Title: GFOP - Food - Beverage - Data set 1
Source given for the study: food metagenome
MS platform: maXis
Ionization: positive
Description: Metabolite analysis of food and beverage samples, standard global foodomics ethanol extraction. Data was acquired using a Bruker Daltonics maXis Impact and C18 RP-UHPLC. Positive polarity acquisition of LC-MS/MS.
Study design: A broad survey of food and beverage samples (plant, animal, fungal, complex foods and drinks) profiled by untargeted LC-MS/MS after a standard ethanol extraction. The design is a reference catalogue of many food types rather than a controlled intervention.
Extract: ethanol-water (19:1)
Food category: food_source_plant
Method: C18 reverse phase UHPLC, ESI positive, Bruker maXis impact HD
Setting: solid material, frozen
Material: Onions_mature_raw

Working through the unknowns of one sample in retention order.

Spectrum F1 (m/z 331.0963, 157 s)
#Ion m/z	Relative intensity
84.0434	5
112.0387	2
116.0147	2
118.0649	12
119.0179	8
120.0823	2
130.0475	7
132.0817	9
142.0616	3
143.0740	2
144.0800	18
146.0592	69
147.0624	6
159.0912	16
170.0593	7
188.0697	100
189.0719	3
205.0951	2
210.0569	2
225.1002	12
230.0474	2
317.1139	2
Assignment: By mass alone: 159.0912 C10H11N2+, 144.0800 C10H10N+, 118.0649 C8H8N+. Often a marker: 159.0912 (tryptophan immonium); isomers are possible.

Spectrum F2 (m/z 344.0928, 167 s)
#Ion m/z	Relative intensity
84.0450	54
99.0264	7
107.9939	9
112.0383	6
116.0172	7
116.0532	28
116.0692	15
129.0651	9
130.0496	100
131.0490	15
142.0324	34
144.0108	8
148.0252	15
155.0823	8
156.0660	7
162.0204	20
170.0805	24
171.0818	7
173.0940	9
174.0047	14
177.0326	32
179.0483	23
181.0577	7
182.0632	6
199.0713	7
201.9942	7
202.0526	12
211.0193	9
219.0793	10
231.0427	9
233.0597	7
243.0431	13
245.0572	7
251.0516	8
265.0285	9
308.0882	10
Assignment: By mass alone: 156.0660 C7H10NO3+, 130.0496 C5H8NO3+, 129.0651 C5H9N2O2+, 112.0383 C5H6NO2+, 84.0450 C4H6NO+. Often a marker: 84.0450 (glutamate or glutamine fragment); isomers are possible.

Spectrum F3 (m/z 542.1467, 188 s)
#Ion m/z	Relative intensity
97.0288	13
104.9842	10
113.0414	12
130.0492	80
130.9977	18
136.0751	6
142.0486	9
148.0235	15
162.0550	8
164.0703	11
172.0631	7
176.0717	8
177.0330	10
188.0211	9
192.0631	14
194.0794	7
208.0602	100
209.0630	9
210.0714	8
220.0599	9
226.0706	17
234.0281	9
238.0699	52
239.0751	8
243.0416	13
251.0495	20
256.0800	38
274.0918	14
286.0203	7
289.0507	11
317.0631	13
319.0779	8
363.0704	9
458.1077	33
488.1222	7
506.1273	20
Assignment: Losses from the precursor: 2 H2O to 506.1273. By mass alone: 130.0492 C5H8NO3+, 97.0288 C5H5O2+. Tentative formulas, best first: C27H28NO9S+ (97% of fragment height).

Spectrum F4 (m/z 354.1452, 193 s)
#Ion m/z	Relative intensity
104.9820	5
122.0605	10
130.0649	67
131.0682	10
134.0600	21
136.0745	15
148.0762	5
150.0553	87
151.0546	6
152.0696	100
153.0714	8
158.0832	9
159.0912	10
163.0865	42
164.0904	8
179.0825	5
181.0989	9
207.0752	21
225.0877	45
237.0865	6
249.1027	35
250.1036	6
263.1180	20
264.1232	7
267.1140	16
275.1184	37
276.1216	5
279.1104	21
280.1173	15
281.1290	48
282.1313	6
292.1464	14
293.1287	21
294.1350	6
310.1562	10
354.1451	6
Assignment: C19H20N3O4+; most likely C19H19N3O4 as [M+H]+. No structure assigned.
Structure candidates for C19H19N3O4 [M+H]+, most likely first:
Cc1ncc(CO)c(C2NC(C(=O)O)Cc3c2[nH]c2ccccc32)c1O, p=0.46
Cc1ncc(CO)c(C=NC(Cc2c[nH]c3ccccc23)C(=O)O)c1O, p=0.09
O=C(O)C1=CC(=CC=NC(Cc2c[nH]c3ccccc23)C(=O)O)CCN1, p=0.03
other, p=0.42
Peaks:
m/z 354.1451 precursor
m/z 310.1562 C18H20N3O2+ (loss of CO2)
m/z 293.1287 C18H17N2O2+ (loss of CH3NO2)
m/z 281.1290 C17H17N2O2+ (loss of C2H3NO2)
m/z 275.1184 C18H15N2O+ (loss of CH5NO3)
m/z 267.1140 C16H15N2O2+ (loss of C3H5NO2)
m/z 263.1180 C17H15N2O+ (loss of C2H5NO3)
m/z 249.1027 C16H13N2O+ (loss of C3H7NO3)
m/z 237.0865 C11H13N2O4+ (loss of C8H7N)
m/z 225.0877 C10H13N2O4+ (loss of C9H7N)
m/z 207.0752 C10H11N2O3+ (loss of C9H9NO)
m/z 163.0865 C9H11N2O+ (loss of C10H9NO3)
m/z 159.0912 C10H11N2+ (loss of C9H9NO4)
m/z 152.0696 C8H10NO2+
m/z 151.0546 C12H7+
m/z 150.0553 C8H8NO2+
m/z 148.0762 C9H10NO+
m/z 136.0745 C8H10NO+
m/z 134.0600 C8H8NO+
m/z 130.0649 C9H8N+
m/z 122.0605 C7H8NO+

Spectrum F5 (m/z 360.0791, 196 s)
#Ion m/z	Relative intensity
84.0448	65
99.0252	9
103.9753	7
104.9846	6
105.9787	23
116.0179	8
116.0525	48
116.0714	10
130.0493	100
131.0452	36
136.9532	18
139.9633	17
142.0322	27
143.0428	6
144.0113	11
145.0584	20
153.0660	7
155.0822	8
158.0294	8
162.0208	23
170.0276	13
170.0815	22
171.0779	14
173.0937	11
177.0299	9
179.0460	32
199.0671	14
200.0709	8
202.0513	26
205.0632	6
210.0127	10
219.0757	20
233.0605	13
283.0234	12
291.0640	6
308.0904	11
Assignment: By mass alone: 170.0815 C8H12NO3+, 130.0493 C5H8NO3+, 116.0714 C5H10NO2+, 84.0448 C4H6NO+. Often a marker: 84.0448 (glutamate or glutamine fragment); isomers are possible.

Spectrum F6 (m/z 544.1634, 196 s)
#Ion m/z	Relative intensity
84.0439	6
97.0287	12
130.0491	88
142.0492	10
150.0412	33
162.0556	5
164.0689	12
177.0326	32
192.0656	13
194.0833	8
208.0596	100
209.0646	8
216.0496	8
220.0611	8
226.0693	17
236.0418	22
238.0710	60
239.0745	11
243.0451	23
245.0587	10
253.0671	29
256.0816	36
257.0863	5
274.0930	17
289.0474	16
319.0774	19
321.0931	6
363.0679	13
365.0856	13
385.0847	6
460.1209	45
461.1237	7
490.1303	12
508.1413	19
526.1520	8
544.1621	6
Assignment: Losses from the precursor: 2 H2O to 508.1413, 3 H2O to 490.1303. By mass alone: 142.0492 C6H8NO3+, 130.0491 C5H8NO3+, 97.0287 C5H5O2+, 84.0439 C4H6NO+.

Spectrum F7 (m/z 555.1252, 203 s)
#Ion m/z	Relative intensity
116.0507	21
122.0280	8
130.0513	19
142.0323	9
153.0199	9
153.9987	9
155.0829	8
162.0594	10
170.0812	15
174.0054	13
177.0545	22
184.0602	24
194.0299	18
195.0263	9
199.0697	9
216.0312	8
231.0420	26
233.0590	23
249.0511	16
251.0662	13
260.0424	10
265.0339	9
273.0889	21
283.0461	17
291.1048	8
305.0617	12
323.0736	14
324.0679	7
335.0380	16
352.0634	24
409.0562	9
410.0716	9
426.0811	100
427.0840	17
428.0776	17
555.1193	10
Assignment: Losses from the precursor: C5H7NO3 to 426.0811. By mass alone: 170.0812 C8H12NO3+.

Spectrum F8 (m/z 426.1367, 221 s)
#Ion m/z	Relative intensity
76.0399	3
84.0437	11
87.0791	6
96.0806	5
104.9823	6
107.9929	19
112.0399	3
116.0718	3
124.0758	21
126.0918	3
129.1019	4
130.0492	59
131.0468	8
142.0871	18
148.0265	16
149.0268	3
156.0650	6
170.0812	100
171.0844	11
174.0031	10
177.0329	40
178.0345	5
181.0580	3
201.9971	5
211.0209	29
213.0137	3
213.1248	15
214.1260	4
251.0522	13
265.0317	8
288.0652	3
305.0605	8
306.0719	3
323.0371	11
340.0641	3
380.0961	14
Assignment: Losses from the precursor: C2H6O to 380.0961. By mass alone: 170.0812 C8H12NO3+, 130.0492 C5H8NO3+, 124.0758 C7H10NO+, 84.0437 C4H6NO+.

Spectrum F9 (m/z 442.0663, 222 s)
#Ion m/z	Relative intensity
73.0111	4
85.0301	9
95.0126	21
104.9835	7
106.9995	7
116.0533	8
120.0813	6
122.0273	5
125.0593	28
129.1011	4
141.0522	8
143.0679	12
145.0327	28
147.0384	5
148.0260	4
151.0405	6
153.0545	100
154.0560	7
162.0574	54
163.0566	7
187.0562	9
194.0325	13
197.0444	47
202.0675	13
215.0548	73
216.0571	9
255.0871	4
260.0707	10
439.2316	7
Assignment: By mass alone: 120.0813 C8H10N+, 95.0126 C5H3O2+.

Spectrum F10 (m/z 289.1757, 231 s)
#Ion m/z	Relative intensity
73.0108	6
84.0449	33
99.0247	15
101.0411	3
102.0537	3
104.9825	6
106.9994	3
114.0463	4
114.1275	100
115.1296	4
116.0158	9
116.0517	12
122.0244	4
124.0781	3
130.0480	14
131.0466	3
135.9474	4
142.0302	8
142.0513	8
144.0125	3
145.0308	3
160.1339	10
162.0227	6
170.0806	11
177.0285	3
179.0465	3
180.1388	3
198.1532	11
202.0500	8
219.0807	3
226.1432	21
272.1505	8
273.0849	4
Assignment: Tentative formulas, best first: C13H25N2O5+ (45% of fragment height). If right, neutral C13H24N2O5, [M+H]+. Assuming C13H25N2O5+: main product ions: 226.1432 C12H20NO3+, 170.0806 C8H12NO3+, 114.1275 C7H16N+, 104.9825 C2HO5+, 84.0449 C4H6NO+.

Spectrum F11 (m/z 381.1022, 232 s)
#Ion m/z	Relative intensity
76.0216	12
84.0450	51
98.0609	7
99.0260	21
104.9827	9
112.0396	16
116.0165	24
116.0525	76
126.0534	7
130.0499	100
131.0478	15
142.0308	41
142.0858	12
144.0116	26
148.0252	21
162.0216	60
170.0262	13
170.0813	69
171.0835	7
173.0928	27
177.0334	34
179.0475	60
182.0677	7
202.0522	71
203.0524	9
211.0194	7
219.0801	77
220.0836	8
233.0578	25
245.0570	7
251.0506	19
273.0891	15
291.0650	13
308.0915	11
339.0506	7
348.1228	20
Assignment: By mass alone: 170.0813 C8H12NO3+, 130.0499 C5H8NO3+, 112.0396 C5H6NO2+, 84.0450 C4H6NO+. Often a marker: 84.0450 (glutamate or glutamine fragment); isomers are possible. Tentative formulas, best first: C19H17N4O3S+ (96% of fragment height).

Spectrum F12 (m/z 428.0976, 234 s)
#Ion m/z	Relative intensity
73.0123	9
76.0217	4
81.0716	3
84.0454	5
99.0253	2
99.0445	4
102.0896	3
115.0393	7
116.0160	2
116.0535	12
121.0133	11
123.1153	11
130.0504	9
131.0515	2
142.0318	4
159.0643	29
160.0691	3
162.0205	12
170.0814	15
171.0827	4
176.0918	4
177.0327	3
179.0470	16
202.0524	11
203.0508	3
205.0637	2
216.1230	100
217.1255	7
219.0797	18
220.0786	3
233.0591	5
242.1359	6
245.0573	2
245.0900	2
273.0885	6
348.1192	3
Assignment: By mass alone: 170.0814 C8H12NO3+, 130.0504 C5H8NO3+, 115.0393 C5H7O3+.

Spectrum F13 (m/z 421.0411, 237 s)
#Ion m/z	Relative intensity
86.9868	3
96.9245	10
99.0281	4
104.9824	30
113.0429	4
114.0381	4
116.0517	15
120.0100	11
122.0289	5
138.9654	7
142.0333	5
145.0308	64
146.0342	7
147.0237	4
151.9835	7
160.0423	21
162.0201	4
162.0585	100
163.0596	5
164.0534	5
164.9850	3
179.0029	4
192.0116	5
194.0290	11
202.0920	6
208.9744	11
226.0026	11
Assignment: No confident match or formula.

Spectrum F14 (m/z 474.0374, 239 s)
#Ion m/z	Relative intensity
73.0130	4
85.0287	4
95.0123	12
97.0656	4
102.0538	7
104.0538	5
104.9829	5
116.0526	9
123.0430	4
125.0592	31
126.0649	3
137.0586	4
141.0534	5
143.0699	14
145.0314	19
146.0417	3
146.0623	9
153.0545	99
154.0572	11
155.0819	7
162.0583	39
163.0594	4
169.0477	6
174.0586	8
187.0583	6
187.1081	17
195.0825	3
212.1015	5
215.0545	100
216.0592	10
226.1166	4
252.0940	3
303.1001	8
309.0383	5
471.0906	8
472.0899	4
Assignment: By mass alone: 102.0538 C4H8NO2+, 95.0123 C5H3O2+.

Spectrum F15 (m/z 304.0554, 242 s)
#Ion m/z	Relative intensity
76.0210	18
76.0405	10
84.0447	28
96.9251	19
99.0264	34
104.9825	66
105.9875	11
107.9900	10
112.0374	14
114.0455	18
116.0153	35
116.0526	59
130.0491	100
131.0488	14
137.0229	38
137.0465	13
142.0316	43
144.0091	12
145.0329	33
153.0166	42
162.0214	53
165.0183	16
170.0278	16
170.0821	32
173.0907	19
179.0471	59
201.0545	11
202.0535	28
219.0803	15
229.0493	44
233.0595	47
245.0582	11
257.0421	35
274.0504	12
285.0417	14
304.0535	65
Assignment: By mass alone: 130.0491 C5H8NO3+, 84.0447 C4H6NO+. Often a marker: 84.0447 (glutamate or glutamine fragment); isomers are possible.

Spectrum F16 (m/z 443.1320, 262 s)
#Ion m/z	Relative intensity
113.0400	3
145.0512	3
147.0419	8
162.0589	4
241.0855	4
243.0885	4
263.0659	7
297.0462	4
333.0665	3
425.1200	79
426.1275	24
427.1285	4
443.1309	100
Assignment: Best ion formula, uncertain: C21H24NaO9+.
Peaks:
m/z 443.1309 precursor
m/z 426.1275 C21H23NaO8+•
m/z 425.1200 C21H22NaO8+ (loss of H2O)
m/z 263.0659 C15H12NaO3+ (loss of C6H12O6)
m/z 241.0855 C15H13O3+
m/z 147.0419 C7H8NaO2+
